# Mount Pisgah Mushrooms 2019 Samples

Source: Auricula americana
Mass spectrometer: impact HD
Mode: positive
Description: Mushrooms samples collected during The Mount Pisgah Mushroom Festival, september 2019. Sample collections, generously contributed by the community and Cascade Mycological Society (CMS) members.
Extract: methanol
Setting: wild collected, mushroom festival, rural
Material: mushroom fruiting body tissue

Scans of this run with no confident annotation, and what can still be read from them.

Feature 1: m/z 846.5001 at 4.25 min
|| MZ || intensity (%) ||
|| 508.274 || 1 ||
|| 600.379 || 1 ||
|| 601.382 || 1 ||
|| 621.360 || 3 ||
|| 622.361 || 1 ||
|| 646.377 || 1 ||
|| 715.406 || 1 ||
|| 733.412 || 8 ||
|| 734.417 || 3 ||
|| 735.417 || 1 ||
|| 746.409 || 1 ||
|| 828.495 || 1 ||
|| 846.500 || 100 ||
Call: Ion formula probably C44H73NNaO13+. Confidence 0.51.
Assigned peaks: m/z 746.409 C38H61NNaO12+; m/z 846.500 C44H73NNaO13+ precursor

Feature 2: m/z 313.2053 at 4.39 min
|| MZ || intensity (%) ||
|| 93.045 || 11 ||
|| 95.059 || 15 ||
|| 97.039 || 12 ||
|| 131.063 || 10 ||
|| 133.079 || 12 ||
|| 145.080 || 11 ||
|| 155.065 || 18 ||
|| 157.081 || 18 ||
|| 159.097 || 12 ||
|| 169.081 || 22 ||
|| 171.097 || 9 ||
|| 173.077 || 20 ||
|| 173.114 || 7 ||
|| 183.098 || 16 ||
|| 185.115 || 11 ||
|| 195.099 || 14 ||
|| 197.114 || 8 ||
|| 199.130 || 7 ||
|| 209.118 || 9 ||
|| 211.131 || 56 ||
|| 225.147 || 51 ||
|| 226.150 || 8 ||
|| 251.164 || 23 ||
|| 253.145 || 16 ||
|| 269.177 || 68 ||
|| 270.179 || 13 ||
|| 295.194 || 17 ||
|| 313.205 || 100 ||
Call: Losses from the precursor: H2O to 295.194. Fragments with one fitting formula: 97.039 C4H5N2O+, 93.045 C5H5N2+.

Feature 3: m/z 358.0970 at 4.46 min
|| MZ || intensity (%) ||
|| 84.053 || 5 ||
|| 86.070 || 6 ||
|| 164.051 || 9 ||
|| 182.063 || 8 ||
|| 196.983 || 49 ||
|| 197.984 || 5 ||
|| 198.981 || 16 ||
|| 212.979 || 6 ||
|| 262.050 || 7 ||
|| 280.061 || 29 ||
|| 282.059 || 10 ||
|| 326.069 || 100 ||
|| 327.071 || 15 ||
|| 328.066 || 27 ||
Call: Losses from the precursor: CH4O to 326.069. Fragments with one fitting formula: 86.070 C3H8N3+.

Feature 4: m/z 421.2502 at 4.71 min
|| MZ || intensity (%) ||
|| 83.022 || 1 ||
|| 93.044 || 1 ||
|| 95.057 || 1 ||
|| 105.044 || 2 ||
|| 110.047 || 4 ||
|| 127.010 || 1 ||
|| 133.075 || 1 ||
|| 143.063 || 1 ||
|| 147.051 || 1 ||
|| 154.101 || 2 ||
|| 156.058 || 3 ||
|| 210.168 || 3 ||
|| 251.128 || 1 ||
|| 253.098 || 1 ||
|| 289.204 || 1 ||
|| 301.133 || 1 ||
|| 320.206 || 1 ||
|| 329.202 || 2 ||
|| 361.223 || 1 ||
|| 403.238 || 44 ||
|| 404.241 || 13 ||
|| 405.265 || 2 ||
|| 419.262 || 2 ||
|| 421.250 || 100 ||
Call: Ion formula probably C26H33N2O3+. Confidence 0.81.
Assigned peaks: m/z 403.238 C26H31N2O2+; m/z 421.250 C26H33N2O3+ precursor

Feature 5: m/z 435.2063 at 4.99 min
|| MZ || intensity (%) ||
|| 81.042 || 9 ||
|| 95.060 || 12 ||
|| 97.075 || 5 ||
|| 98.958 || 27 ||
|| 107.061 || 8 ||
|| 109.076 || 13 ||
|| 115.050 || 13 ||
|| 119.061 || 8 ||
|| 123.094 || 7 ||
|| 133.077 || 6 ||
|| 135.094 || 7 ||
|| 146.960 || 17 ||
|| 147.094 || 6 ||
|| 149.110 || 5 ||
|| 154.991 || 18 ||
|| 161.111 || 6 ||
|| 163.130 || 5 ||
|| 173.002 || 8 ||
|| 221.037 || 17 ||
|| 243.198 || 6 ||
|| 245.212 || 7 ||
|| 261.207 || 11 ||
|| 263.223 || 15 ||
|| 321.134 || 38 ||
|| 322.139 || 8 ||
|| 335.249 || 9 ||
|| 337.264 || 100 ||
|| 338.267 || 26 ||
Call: Fragments with one fitting formula: 115.050 C4H7N2O2+, 109.076 C6H9N2+, 107.061 C6H7N2+, 95.060 C5H7N2+.

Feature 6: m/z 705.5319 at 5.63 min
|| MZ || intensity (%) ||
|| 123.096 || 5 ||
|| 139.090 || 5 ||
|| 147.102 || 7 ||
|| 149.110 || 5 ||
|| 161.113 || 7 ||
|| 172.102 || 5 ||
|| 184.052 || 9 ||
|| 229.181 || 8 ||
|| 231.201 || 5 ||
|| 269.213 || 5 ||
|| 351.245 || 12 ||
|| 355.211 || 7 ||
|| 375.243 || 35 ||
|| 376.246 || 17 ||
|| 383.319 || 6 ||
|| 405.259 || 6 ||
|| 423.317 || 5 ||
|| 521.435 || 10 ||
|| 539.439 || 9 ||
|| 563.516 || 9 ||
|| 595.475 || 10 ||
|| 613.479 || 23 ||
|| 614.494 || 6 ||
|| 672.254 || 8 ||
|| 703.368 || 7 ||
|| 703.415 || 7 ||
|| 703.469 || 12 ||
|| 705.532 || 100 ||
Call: Fragments with one fitting formula: 147.102 C7H15O3+.

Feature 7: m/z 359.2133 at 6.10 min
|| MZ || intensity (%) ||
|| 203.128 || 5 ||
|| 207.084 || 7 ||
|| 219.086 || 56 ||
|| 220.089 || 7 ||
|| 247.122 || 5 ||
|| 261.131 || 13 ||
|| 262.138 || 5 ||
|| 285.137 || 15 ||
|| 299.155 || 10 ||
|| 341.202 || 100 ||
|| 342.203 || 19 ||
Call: Ion formula probably C21H28FN2O2+. Some main peaks are unassigned, so the spectrum may be mixed.

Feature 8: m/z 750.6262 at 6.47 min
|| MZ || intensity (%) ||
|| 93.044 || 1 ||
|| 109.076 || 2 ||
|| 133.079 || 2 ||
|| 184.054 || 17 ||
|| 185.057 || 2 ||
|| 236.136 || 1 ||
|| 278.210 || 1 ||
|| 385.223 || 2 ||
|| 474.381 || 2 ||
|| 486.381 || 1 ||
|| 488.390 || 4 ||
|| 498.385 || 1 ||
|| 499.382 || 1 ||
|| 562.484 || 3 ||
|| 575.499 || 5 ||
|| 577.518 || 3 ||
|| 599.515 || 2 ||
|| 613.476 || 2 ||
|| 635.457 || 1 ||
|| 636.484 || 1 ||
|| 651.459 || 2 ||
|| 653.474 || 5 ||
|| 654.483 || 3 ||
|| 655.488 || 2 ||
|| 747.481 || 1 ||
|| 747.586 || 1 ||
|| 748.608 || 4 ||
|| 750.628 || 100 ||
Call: Fragments with one fitting formula: 109.076 C6H9N2+, 93.044 C5H5N2+.

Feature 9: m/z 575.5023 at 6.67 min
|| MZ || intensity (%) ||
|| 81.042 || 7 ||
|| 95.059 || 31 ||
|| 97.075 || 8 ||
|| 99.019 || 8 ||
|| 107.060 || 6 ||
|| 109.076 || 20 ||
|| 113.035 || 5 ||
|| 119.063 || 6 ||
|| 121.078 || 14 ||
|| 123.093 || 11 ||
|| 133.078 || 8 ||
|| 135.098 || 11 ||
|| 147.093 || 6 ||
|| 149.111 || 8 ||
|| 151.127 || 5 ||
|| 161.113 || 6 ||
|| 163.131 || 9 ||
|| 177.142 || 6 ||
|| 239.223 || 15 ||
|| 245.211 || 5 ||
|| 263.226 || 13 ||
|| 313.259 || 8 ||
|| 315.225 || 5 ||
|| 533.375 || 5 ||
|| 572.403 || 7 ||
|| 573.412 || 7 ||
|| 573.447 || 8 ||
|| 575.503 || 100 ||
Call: Fragments with one fitting formula: 109.076 C6H9N2+, 107.060 C6H7N2+, 99.019 C3H3N2O2+, 97.075 C5H9N2+.

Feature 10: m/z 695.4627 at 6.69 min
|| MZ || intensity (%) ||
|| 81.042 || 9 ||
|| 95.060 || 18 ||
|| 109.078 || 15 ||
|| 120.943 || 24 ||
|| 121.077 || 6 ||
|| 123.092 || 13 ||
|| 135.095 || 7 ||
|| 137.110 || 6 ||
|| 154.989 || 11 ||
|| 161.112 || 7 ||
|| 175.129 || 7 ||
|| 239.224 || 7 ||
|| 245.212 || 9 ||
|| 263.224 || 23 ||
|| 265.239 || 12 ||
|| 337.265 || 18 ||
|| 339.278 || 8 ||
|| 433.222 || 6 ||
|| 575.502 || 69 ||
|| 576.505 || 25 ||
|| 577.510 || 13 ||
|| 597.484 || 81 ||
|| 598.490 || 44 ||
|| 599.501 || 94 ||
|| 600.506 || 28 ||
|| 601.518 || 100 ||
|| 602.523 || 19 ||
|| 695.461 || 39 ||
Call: Ion formula probably C39H68O8P+. This scan alone may not settle the call.

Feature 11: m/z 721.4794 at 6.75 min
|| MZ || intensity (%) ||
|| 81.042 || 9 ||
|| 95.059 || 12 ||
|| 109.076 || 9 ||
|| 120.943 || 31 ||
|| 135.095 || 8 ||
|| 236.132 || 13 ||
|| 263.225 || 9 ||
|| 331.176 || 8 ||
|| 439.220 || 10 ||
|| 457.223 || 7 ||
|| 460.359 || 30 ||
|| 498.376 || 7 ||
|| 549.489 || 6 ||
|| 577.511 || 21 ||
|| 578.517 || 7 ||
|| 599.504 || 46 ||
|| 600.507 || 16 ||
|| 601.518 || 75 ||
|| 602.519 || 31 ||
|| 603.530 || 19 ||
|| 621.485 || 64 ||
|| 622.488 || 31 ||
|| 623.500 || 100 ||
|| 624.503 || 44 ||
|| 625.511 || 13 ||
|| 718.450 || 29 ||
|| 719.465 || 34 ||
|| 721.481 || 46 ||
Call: Ion formula probably C39H71NaO8P+.

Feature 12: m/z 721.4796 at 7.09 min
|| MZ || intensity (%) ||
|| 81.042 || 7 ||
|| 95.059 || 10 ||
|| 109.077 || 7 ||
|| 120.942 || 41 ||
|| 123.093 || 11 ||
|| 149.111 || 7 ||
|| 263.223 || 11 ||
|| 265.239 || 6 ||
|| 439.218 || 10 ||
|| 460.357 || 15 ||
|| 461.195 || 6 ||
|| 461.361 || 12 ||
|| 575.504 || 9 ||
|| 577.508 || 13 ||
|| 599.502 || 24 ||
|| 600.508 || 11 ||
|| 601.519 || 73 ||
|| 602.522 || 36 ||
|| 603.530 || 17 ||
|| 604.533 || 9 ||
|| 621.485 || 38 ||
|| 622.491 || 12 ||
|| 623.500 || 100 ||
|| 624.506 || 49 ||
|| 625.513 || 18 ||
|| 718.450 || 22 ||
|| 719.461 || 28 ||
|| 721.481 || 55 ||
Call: Ion formula probably C39H71NaO8P+. Confidence 0.55.
Assigned peaks: m/z 263.223 C14H31O4+; m/z 460.357 C29H48O4+•; m/z 599.502 C37H68NaO4+; m/z 601.519 C37H70NaO4+; m/z 623.500 C39H68NaO4+; m/z 624.506 C39H69NaO4+•; m/z 625.513 C39H70NaO4+; m/z 721.481 C39H71NaO8P+ precursor

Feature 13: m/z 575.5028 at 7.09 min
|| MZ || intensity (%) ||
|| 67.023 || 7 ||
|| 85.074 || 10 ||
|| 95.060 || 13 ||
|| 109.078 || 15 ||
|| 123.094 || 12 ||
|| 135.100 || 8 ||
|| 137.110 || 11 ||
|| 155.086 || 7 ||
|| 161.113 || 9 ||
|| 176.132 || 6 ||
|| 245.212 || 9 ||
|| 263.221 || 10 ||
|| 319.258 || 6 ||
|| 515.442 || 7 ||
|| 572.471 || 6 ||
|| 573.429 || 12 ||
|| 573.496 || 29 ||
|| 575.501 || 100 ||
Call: Fragments with one fitting formula: 155.086 C12H11+, 95.060 C5H7N2+.

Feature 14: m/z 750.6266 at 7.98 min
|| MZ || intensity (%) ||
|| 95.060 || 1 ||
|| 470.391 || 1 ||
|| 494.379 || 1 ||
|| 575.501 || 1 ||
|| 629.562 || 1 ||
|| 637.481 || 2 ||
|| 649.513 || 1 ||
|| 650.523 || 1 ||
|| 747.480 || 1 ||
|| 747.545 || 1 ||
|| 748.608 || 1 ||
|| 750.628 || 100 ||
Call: Ion formula probably C45H84NO7+. This scan alone may not settle the call.

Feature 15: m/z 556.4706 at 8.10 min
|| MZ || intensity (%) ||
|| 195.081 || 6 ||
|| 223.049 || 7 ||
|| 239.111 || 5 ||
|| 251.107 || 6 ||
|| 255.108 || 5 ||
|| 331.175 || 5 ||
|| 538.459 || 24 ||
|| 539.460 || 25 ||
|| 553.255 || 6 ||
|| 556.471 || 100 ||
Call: Ion formula probably C36H62NO3+. This scan alone may not settle the call.
